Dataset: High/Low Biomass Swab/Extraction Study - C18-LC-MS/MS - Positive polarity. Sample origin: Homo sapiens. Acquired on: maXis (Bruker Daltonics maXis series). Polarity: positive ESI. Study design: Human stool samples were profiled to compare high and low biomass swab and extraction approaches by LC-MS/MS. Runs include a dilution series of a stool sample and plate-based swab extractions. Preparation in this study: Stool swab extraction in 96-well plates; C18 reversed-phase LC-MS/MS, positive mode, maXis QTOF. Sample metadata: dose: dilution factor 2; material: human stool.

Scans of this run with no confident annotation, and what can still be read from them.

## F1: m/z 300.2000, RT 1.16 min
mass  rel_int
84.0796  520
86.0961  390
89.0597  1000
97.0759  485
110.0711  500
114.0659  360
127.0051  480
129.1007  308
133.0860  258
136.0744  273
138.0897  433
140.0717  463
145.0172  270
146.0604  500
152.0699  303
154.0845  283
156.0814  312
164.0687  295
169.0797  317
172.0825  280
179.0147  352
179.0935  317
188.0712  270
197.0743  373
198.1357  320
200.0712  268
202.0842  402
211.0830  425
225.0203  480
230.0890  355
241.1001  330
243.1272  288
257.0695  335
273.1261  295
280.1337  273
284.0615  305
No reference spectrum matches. No formula scored well. Small ions: 97.0759 C5H9N2+, 89.0597 C4H9O2+, 86.0961 C5H12N+. Commonly read as 89.0597 (polyethylene glycol unit), 86.0961 (leucine or isoleucine immonium), though other structures fit.

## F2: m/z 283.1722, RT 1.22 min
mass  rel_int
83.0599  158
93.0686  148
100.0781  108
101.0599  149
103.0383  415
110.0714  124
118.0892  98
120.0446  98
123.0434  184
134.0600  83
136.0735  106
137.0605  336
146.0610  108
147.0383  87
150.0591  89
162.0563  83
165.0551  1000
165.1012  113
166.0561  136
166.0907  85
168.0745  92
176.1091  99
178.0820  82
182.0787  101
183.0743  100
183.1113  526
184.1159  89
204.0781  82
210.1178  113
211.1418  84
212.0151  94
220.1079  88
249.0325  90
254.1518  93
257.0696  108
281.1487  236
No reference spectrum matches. No formula scored well. Small ions: 101.0599 C5H9O2+, 83.0599 C4H7N2+.

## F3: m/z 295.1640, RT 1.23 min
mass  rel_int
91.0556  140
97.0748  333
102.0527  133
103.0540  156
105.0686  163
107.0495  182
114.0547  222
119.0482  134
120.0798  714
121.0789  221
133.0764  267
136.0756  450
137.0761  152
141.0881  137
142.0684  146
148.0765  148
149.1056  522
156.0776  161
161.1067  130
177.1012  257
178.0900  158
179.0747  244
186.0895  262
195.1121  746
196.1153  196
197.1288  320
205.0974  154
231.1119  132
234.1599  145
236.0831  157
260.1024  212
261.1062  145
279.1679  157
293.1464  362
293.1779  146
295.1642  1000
Assigned ions: 195.1121 C10H15N2O2+, 136.0756 C8H10NO+, 120.0798 C8H10N+, 97.0748 C5H9N2+. Best ion formula, uncertain: C15H23N2O4+.

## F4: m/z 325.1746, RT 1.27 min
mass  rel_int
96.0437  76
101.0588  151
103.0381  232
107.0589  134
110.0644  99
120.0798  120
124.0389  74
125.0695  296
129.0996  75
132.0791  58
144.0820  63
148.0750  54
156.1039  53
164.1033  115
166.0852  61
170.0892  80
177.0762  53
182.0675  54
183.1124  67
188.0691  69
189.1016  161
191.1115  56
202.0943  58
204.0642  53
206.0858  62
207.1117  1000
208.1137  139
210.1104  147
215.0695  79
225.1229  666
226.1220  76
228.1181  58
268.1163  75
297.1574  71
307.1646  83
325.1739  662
Assigned ions: 225.1229 C11H17N2O3+, 207.1117 C11H15N2O2+, 125.0695 C6H9N2O+, 103.0381 C4H7O3+. Best ion formula, uncertain: C16H25N2O5+.

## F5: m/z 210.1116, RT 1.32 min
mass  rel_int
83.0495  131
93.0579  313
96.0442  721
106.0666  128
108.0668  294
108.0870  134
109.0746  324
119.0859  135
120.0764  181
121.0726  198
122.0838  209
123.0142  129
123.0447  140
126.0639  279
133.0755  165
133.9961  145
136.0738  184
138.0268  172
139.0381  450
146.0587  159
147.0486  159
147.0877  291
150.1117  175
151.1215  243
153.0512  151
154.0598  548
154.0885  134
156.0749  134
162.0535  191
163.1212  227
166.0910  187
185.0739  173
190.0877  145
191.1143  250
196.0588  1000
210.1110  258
Main product ions: 162.0535 C9H8NO2+, 139.0381 C7H7O3+, 96.0442 C5H6NO+. C11H16NO3+; most likely C11H15NO3 as [M+H]+. No structure assigned. Much of the strong signal is not assigned to this ion.

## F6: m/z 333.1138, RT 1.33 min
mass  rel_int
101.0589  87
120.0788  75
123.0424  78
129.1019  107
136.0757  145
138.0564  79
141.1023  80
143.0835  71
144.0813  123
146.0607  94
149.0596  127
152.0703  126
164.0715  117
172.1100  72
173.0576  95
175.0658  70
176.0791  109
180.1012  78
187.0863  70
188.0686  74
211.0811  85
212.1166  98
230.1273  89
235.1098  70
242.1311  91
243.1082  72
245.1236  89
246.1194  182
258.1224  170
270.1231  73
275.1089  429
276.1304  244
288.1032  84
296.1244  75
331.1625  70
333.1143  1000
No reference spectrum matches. No formula scored well. Small ions: 129.1019 C6H13N2O+.

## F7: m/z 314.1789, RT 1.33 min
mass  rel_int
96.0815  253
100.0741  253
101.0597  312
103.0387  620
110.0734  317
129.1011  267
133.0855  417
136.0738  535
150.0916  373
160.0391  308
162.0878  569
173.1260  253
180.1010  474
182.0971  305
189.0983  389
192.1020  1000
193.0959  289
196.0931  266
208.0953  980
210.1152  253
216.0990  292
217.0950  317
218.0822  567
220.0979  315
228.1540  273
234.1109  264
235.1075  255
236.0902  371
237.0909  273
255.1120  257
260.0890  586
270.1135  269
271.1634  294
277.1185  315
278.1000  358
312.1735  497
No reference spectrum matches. Formula candidates: C16H28NO3S+ (score 0.09, explains 38%). Small ions: 133.0855 C6H13O3+, 103.0387 C4H7O3+, 101.0597 C5H9O2+. Commonly read as 133.0855 (polyethylene glycol unit), though other structures fit.

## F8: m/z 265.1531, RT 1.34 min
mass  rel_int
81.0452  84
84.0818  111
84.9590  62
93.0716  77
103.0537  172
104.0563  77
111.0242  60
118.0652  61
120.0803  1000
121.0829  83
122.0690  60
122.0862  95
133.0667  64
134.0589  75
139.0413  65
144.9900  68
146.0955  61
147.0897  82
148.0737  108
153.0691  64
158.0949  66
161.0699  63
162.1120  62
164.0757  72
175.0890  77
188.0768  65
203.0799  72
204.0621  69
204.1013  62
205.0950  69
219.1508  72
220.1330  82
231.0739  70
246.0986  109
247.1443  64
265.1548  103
Main product ions: 220.1330 C13H18NO2+, 203.0799 C11H11N2O2+, 134.0589 C8H8NO+, 120.0803 C8H10N+, 103.0537 C8H7+, 81.0452 C4H5N2+. Best ion formula, uncertain: C14H21N2O3+.

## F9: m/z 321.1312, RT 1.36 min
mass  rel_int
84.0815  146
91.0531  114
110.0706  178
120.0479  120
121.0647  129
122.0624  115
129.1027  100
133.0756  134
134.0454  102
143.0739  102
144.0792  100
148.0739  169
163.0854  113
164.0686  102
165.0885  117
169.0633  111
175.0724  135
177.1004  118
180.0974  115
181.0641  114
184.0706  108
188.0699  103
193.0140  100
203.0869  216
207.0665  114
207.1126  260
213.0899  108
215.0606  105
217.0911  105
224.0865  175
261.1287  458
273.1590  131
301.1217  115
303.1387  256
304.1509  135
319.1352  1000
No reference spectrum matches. No formula scored well. Precursor loses C6H10O4 to 175.0724. Small ions: 133.0756 C8H9N2+, 121.0647 C8H9O+, 110.0706 C5H8N3+. Commonly read as 110.0706 (histidine immonium), though other structures fit.

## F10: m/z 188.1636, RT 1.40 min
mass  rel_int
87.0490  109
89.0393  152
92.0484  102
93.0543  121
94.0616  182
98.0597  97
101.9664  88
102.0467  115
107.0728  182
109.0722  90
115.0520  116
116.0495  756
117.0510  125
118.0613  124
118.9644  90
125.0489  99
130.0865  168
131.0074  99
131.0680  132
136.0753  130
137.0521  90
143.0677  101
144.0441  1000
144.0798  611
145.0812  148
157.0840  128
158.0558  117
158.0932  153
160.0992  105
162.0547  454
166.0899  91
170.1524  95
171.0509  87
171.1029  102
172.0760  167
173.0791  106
Best ion formula, uncertain: C10H22NO2+. Much of the strong signal is not assigned to this ion.

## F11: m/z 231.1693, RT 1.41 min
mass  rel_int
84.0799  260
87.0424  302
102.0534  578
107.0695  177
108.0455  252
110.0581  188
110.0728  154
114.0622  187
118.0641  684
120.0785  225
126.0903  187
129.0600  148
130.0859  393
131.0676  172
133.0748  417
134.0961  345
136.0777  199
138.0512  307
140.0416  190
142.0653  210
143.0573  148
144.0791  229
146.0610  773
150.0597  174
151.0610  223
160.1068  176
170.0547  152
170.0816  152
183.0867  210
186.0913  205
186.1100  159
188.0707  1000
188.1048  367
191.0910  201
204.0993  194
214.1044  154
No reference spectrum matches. No formula scored well. Small ions: 160.1068 C6H14N3O2+, 130.0859 C6H12NO2+, 107.0695 C4H11O3+, 84.0799 C5H10N+. Commonly read as 84.0799 (lysine or pipecolate immonium), though other structures fit.

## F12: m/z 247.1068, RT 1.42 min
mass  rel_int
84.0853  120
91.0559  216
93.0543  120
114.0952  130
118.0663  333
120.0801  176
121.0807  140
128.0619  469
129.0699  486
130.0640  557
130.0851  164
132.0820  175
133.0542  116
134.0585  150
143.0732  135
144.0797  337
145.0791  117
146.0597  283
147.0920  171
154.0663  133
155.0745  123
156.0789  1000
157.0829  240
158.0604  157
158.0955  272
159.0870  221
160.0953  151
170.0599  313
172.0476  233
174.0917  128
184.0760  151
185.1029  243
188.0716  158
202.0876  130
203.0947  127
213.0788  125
Peaks explained: 170.0599 C11H8NO+, 158.0955 C11H12N+, 146.0597 C9H8NO+, 144.0797 C10H10N+, 130.0640 C9H8N+, 129.0699 C10H9+. Best ion formula, uncertain: C13H15N2O3+.

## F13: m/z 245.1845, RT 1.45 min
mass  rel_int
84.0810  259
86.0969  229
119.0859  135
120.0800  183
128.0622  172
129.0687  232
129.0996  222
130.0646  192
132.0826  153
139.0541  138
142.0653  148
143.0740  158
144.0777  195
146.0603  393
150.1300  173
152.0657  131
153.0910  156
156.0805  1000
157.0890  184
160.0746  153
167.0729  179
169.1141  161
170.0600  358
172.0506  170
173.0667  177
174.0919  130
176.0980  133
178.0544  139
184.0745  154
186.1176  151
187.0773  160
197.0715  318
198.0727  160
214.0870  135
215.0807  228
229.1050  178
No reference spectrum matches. No formula scored well. Small ions: 86.0969 C5H12N+, 84.0810 C5H10N+. Commonly read as 84.0810 (lysine or pipecolate immonium), though other structures fit.

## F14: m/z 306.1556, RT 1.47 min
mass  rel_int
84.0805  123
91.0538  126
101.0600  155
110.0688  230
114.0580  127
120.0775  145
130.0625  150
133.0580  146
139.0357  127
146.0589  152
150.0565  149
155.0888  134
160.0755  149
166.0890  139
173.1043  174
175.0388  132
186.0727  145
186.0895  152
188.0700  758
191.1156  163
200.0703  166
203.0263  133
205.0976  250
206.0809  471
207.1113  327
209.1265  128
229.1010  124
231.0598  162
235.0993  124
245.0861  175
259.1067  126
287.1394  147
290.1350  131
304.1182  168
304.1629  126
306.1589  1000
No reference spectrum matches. No formula scored well. Small ions: 101.0600 C5H9O2+, 91.0538 C7H7+, 84.0805 C5H10N+. Commonly read as 91.0538 (benzyl or tropylium), 84.0805 (lysine or pipecolate immonium), though other structures fit.

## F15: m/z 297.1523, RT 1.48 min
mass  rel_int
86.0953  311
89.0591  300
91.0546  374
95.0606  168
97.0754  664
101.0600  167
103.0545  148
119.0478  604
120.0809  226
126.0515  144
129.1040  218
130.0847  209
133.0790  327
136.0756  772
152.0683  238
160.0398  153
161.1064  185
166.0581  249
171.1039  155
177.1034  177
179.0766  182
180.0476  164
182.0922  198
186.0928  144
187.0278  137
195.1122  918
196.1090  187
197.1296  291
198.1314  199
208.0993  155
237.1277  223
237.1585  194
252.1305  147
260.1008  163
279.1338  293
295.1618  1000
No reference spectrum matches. No formula scored well. Precursor loses CH3NO to 252.1305. Small ions: 101.0600 C5H9O2+, 97.0754 C5H9N2+, 95.0606 C5H7N2+, 91.0546 C7H7+, 89.0591 C4H9O2+. Commonly read as 91.0546 (benzyl or tropylium), 89.0591 (polyethylene glycol unit), though other structures fit.
